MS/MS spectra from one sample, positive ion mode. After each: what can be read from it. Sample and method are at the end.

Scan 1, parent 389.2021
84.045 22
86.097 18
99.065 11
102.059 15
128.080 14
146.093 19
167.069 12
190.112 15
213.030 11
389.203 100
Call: Best ion formula, uncertain: C16H29N4O7+. This scan alone may not settle the call. RT 1.0 min.

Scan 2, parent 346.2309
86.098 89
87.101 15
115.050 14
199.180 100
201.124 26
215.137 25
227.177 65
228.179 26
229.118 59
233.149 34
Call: Fragments with one fitting formula: 115.050 C4H7N2O2+. No confident formula. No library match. RT 1.4 min.

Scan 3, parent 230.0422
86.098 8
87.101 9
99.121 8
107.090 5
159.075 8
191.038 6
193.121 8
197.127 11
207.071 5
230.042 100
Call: The ion is C10H9NNaO4+. Another ion of the same compound would help confirm this. RT 1.5 min.

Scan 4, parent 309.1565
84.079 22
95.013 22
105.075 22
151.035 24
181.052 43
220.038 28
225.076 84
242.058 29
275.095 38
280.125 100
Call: Fragments with one fitting formula: 95.013 C5H3O2+. No confident formula. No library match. RT 2.0 min.

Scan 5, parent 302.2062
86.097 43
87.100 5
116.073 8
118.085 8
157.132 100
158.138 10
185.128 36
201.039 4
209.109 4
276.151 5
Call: Best ion formula, uncertain: C14H28N3O4+. This scan alone may not settle the call. RT 2.1 min.

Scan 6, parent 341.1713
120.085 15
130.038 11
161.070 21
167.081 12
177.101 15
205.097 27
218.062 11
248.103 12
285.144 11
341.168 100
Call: Tentative formulas, best first: C16H25N2O6+, score 0.26. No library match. RT 2.2 min.

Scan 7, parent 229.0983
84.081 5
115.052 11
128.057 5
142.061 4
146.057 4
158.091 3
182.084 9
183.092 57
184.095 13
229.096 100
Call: Neutral losses: CH2O2 to 183.092. No confident formula. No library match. RT 2.3 min.

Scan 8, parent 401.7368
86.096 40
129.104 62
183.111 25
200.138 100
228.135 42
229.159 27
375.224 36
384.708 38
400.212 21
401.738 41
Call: Fragments with one fitting formula: 86.096 C5H12N+. Possible markers: 86.096 (leucine or isoleucine immonium). No confident formula. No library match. RT 2.4 min.

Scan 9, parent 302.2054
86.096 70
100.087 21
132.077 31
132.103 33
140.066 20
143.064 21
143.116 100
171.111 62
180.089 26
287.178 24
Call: Fragments with one fitting formula: 86.096 C5H12N+. Possible markers: 86.096 (leucine or isoleucine immonium). No confident formula. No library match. RT 2.4 min.

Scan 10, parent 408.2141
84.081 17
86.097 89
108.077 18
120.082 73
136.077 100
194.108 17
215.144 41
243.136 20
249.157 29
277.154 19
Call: Best ion formula, uncertain: C20H30N3O6+. This scan alone may not settle the call. RT 2.6 min.

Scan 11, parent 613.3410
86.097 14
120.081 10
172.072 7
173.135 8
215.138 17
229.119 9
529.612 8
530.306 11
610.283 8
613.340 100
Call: Fragments with one fitting formula: 120.081 C8H10N+, 86.097 C5H12N+. Possible markers: 120.081 (phenylalanine immonium), 86.097 (leucine or isoleucine immonium). No confident formula. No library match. RT 2.6 min.

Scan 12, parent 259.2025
86.097 51 C5H12N+
110.073 11
126.090 18
146.116 16 C7H16NO2+
160.134 100 C8H18NO2+ (loss of C5H9NO)
185.164 25
213.157 11
225.132 27
226.144 11
259.200 52 precursor
Call: Ion C13H27N2O3+, likely [M+H]+ of C13H26N2O3; structure open. This scan alone may not settle the call. Confidence 0.77. RT 2.7 min.
Structure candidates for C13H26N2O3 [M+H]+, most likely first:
  Leu-leu-ome, COC(=O)C(CC(C)C)NC(=O)C(N)CC(C)C 0.10
  CCC(C)C(NC(=O)C(N)CC(C)C)C(=O)OC (in silico) 0.07
  not listed 0.83

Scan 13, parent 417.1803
107.049 98 C7H7O+
130.064 15
144.079 12
146.059 38 C9H8NO+
188.072 52
234.153 20
294.113 100 C18H16NO3+
295.114 18
311.140 18
400.160 25
Call: Ion C25H25N2O4+, likely [M+H]+ of C25H24N2O4; structure open. This scan alone may not settle the call. Confidence 0.92. RT 2.8 min.

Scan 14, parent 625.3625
180.101 41 C10H14NO2+
211.122 38 C14H15N2+
245.938 37
303.171 54 C17H23N2O3+
305.183 38
329.148 39 C18H21N2O4+
344.170 71 C16H26NO7+
468.246 88
593.327 100
622.020 41
Call: Ion C34H49N4O7+, likely [M+H]+ of C34H48N4O7; structure open. This scan alone may not settle the call. Confidence 0.72. RT 2.9 min.

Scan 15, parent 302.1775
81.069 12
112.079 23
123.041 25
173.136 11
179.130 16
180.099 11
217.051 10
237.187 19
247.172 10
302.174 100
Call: Fragments with one fitting formula: 81.069 C6H9+. No confident formula. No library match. RT 3.2 min.

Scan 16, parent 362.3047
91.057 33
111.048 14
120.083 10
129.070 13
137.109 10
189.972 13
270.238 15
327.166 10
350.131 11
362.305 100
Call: The ion is C23H40NO2+. This scan alone may not settle the call. RT 3.5 min.

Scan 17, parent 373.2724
128.060 11
159.115 11
167.113 8
199.150 10
227.179 12 C17H23+
337.254 32 C24H33O+ (loss of 2 H2O)
338.250 8
355.263 100 C24H35O2+ (loss of H2O)
356.263 14
373.275 29 precursor
Call: Best ion formula, uncertain: C24H37O3+. Likely class: Steroids and steroid derivatives. Confidence 0.84. RT 4.0 min.

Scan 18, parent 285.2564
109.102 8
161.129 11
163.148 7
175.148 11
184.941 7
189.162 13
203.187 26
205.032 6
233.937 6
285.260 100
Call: Fragments with one fitting formula: 163.148 C12H19+. No confident formula. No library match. RT 4.3 min.

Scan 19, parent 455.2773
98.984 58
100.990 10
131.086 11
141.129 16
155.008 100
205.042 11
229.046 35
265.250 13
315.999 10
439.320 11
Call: Best ion formula, uncertain: C21H44O8P+. This scan alone may not settle the call. Some main peaks are unassigned, so the spectrum may be mixed. RT 4.6 min.

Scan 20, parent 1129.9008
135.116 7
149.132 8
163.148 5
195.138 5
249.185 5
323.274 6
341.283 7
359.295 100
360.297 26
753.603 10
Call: Fragments with one fitting formula: 163.148 C12H19+, 149.132 C11H17+, 135.116 C10H15+. No confident formula. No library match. RT 5.2 min.

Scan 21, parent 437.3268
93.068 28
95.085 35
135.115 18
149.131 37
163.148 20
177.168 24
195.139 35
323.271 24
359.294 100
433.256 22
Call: Best ion formula, uncertain: C26H45O5+. This scan alone may not settle the call. RT 5.2 min.

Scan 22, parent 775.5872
359.294 14 C24H39O2+
360.292 9
397.240 10
399.287 100 C24H40NaO3+
400.290 38
415.255 9
433.263 36
434.266 17
451.269 11
452.273 6
Call: The ion is C48H80NaO6+. This scan alone may not settle the call. Confidence 0.96. RT 5.2 min.

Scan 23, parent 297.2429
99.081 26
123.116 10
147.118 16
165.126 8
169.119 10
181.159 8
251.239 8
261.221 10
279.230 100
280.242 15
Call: The ion is C18H33O3+. RT 5.3 min.

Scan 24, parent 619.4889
147.010 9
245.933 10
247.927 7
255.056 7
266.026 6
313.083 6
321.239 100 C18H34NaO3+
322.240 14
325.174 6
393.988 7
Call: Best ion formula, uncertain: C36H68NaO6+. This scan alone may not settle the call. Confidence 0.80. RT 5.6 min.

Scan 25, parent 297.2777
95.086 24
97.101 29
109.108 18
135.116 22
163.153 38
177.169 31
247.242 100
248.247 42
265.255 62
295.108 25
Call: Probably FA 18:1 methyl ester, C19H36O2, as [M+H]+. Some main peaks are unassigned, so the spectrum may be mixed. RT 6.5 min.

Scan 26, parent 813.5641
405.207 17 C27H25N4+
419.218 17 C25H29N3O3+•
433.235 22 C26H31N3O3+•
434.244 13 C26H32N3O3+
447.214 23
461.234 33 C30H29N4O+
534.262 34 C33H34N4O3+•
535.272 69
536.269 18
813.565 100 precursor
Call: Best ion formula, uncertain: C53H73N4O3+. Confidence 0.61. RT 8.9 min.

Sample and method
Organism or sample type: Homo sapiens
MS platform: maXis
This injection: material: feces; clinical group: healthy; extract: methanol-water (1:1); method: reverse phase C18, ESI positive, maXis II
Data set: twin study
Keywords: fecal, NAFLD, twins
Accession: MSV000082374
